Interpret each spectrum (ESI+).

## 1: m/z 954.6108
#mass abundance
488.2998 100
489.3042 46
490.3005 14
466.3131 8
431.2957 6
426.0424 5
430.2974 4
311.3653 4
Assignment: Ion formula C52H86N2NaO12+; adduct and structure open. What was isolated is the M+1 isotope of that ion. Estimated probability 0.98. RT = 5.1 min

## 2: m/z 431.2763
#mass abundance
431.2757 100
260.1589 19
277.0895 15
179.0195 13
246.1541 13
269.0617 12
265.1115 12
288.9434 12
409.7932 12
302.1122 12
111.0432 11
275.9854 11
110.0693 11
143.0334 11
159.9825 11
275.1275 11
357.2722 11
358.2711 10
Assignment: Ion formula C24H40NaO5+; adduct and structure open. Another ion of the same compound would help confirm this. RT = 5.5 min

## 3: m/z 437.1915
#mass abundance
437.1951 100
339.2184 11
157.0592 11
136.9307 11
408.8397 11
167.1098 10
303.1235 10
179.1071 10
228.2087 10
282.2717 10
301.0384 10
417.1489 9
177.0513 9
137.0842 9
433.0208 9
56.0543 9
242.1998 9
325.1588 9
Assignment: Tentative composition C24H30NaO6+. A better scan would help confirm this. RT = 6.1 min

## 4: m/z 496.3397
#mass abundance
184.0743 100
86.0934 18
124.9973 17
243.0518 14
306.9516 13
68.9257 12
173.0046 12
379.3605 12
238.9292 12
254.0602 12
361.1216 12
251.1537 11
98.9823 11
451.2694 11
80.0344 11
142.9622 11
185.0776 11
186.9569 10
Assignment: Ion formula C24H51NO7P+; adduct and structure open. RT = 6.7 min

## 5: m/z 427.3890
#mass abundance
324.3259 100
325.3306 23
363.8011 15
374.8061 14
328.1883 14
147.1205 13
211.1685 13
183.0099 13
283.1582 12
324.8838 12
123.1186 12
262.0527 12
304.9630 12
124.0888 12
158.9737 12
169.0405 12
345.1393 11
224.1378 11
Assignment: Tentative composition C25H51N2O3+. A better scan would help confirm this. Much of the strong signal is not assigned to this ion. RT = 6.9 min

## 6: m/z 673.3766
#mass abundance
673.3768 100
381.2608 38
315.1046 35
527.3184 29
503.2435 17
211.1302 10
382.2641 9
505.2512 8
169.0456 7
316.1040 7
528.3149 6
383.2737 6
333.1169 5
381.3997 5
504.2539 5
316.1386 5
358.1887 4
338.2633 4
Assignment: [M+Na]+ of C32H58O13; a weak lead is Rha-Rha-C10-C10, CCCCCCCC(CC(=O)O)OC(=O)CC(CCCCCCC)OC1OC(C)C(O)C(O)C1OC1OC(C)C(O)C(O)C1O or something close to it. Estimated probability 0.62. RT = 7.0 min.
Peaks:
- m/z 169.0456 C6H10NaO4+
- m/z 211.1302 C10H20NaO3+
- m/z 383.2737 C20H40NaO5+
- m/z 503.2435 C22H40NaO11+
- m/z 527.3184 C26H48NaO9+
- m/z 673.3768 C32H58NaO13+ precursor
Structure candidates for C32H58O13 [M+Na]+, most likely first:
- Rha-Rha-C10-C10, CCCCCCCC(CC(=O)O)OC(=O)CC(CCCCCCC)OC1OC(C)C(O)C(O)C1OC1OC(C)C(O)C(O)C1O, p=0.62
- CCCCCCCC(CC(=O)O)OC(=O)CC(CCCCCCC)OC1OC(C)C(O)C(OC2OC(C)C(O)C(O)C2O)C1O, p=0.06
- CCCCCCCC(CC(=O)O)OC(=O)CC(CCCCCCC)OC1(OC2OC(C)C(O)C(O)C2O)COC(C)C(O)C1O, p=0.05
- CCCCCC(C)C(CC(=O)O)OC(=O)CC(OC1OC(C)C(O)C(O)C1OC1OC(C)C(O)C(O)C1O)C(C)CCCCC, p=0.04
- other, p=0.23

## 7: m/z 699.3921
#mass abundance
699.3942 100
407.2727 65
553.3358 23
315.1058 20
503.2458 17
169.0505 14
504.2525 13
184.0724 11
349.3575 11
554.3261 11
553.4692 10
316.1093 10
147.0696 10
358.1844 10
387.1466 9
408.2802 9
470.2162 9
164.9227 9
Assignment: Ion formula C34H60NaO13+; adduct and structure open. Class: Fatty Acyls. A better scan would help confirm this. Estimated probability 0.97. RT = 7.4 min.
Peaks:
- m/z 169.0505 C8H9O4+
- m/z 184.0724 C9H12O4+•
- m/z 387.1466 C14H27O12+
- m/z 699.3942 C34H60NaO13+ precursor

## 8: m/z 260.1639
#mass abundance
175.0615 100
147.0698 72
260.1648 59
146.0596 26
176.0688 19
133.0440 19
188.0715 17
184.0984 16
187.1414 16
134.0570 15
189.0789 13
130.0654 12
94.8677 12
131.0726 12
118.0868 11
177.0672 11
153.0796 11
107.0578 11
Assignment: [M+H]+ of C16H21NO2; a weak lead is 2-heptyl-3-hydroxy-4(1H)-Quinolone, CCCCCCCc1nc2ccccc2c(O)c1O or something close to it. RT = 7.7 min

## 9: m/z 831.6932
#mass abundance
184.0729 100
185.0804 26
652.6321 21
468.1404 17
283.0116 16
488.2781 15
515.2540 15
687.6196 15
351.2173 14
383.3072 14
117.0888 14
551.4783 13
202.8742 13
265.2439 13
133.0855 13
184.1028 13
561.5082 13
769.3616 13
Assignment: A weak lead: SM 42:0;O4, C47H97N2O8P, [M+H-H2O]+. RT = 7.7 min

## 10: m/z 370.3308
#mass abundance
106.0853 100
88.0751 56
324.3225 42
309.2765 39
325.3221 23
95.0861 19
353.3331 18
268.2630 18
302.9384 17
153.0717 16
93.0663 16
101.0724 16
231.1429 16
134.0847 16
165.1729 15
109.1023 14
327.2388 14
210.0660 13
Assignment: Ion formula C22H44NO3+; adduct and structure open. Much of the strong signal is not assigned to this ion. RT = 8.0 min

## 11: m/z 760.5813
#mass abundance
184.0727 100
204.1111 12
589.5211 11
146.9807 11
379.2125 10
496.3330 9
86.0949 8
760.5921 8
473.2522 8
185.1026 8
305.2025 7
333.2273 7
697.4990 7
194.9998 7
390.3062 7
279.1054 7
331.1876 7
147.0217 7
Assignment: Probably PC 34:1, C42H82NO8P, as [M+H]+. Estimated probability 0.74. RT = 8.1 min.
Peaks:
- m/z 184.0727 C5H15NO4P+
- m/z 760.5921 C42H83NO8P+ precursor

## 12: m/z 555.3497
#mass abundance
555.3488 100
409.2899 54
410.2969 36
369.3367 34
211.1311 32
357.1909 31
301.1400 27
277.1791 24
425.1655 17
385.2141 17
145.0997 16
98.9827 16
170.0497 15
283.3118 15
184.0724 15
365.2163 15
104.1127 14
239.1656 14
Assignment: [M+Na]+ of C28H52O9; a weak lead is CCCCCCCCCC(CC(=O)O)OC(=O)CC(CCCCCCC)OC1OC(C)C(O)C(O)C1O or something close to it. A better scan would help confirm this. Estimated probability 0.51. RT = 8.3 min.
Peaks:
- m/z 184.0724 C9H12O4+•
- m/z 239.1656 C14H23O3+
- m/z 357.1909 C18H29O7+
- m/z 365.2163 C17H33O8+
- m/z 369.3367 C23H45O3+
- m/z 409.2899 C22H42NaO5+
- m/z 555.3488 C28H52NaO9+ precursor
Structure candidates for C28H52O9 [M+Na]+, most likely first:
- CCCCCCCCCC(CC(=O)O)OC(=O)CC(CCCCCCC)OC1OC(C)C(O)C(O)C1O, p=0.32
- CCCCCCCCCC(CC(=O)OC(CCCCCCC)CC(=O)O)OC1OC(C)C(O)C(O)C1O, p=0.12
- other, p=0.56

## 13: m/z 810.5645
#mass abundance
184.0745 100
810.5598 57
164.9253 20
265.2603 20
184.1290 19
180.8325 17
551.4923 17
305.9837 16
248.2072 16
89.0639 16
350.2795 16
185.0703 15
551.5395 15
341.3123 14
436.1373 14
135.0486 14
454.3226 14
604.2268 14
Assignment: Tentative composition C45H81NO9P+. RT = 8.3 min

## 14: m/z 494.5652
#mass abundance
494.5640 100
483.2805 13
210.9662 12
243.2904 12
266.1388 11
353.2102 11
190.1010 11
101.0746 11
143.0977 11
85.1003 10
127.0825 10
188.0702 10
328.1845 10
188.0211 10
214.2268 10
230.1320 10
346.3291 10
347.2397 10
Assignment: Tentative composition C34H72N+. A better scan would help confirm this. Much of the strong signal is not assigned to this ion. RT = 8.4 min

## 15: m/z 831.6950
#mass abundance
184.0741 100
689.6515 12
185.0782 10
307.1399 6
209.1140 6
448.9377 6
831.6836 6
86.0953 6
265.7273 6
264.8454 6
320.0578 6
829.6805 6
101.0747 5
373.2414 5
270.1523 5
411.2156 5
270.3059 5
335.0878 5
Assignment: Tentative composition C47H96N2O7P+. RT = 8.5 min.
Peaks:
- m/z 86.0953 C5H12N+
- m/z 307.1399 C12H24N2O5P+

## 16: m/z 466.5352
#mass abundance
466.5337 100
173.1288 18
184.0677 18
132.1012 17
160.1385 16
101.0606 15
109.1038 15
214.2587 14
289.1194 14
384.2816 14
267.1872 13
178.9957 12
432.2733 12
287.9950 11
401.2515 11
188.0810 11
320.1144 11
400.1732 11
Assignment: Tentative composition C32H68N+. Much of the strong signal is not assigned to this ion. RT = 8.8 min

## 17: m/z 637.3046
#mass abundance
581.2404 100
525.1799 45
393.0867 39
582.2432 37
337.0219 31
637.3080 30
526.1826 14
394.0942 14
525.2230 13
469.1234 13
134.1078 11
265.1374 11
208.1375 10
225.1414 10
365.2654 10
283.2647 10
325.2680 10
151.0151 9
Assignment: Neutral losses: C4H8 to 581.2404. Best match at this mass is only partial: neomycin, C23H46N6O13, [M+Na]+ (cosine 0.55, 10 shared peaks). RT = 8.8 min

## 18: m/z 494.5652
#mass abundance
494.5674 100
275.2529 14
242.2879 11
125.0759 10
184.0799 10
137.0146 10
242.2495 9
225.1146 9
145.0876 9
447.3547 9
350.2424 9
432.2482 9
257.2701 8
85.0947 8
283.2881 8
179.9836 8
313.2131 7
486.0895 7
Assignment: Tentative composition C34H72N+. A better scan would help confirm this. RT = 8.8 min

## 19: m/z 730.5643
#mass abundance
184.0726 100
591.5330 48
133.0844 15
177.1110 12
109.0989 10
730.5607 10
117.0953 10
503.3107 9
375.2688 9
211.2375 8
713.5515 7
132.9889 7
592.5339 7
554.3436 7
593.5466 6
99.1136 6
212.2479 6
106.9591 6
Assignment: Unknown. RT = 8.8 min

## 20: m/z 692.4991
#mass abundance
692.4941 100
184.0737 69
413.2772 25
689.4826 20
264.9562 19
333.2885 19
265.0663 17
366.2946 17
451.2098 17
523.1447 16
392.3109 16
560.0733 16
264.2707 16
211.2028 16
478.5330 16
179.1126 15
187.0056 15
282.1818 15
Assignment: A weak lead: LPC 32:5, C40H72NO7P, [M+H-H2O]+. RT = 8.9 min

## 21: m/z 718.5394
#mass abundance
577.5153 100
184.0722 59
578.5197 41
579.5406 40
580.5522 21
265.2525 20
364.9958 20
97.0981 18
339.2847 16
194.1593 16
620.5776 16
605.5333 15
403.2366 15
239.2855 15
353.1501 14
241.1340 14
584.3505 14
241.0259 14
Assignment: Ion formula C39H77NO8P+; adduct and structure open. RT = 8.9 min

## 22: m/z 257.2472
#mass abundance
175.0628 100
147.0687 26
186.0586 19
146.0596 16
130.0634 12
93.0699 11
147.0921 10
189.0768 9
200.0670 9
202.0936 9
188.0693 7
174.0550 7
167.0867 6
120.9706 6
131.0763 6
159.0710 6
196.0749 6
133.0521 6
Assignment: Tentative composition C16H33O2+. Much of the strong signal is not assigned to this ion. RT = 9.1 min

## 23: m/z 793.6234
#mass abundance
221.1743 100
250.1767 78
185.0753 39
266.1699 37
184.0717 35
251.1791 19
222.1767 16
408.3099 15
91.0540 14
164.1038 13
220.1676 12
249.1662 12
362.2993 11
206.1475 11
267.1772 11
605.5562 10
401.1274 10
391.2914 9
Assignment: Fragments with one fitting formula: 91.0540 C7H7+. RT = 9.1 min

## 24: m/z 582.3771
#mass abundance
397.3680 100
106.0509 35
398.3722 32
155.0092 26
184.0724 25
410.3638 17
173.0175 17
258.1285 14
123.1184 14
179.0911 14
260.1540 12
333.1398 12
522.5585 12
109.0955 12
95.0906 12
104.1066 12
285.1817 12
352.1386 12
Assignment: A weak lead: PS O-22:0, C28H56NO9P, [M+H]+. Estimated probability 0.57. RT = 9.2 min.
Peaks:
- m/z 104.1066 C5H14NO+
- m/z 106.0509 C3H8NO3+
- m/z 155.0092 C3H8O5P+
- m/z 179.0911 C7H15O5+
- m/z 184.0724 C5H15NO4P+
- m/z 258.1285 C19H16N+
- m/z 285.1817 C12H30O5P+
- m/z 397.3680 C25H49O3+
- m/z 410.3638 C25H48NO3+

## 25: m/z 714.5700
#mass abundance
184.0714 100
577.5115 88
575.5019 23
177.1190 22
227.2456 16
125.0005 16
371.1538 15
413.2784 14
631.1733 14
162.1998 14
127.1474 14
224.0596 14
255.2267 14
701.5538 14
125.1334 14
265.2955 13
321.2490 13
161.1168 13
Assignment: Fragments with one fitting formula: 127.1474 C9H19+, 125.1334 C9H17+. RT = 9.3 min

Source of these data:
Species: Pseudomonas aeruginosa
Instrument: maXis
Strain: PACF09
Treatment: bicarbonate
Project: Bicarbonate and Pseudomonas 3D
